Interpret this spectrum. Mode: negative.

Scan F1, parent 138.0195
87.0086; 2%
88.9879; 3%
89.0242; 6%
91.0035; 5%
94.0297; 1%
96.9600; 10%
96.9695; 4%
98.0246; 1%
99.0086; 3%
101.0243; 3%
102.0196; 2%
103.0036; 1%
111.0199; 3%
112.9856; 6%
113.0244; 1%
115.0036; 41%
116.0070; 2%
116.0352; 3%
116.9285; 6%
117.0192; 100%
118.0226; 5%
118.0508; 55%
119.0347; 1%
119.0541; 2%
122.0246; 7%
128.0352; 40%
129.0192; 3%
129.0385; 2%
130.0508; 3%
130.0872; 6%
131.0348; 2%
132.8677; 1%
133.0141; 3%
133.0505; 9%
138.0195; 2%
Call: Tentative composition C6H4NO3-. Much of the strong signal is not assigned to this ion.
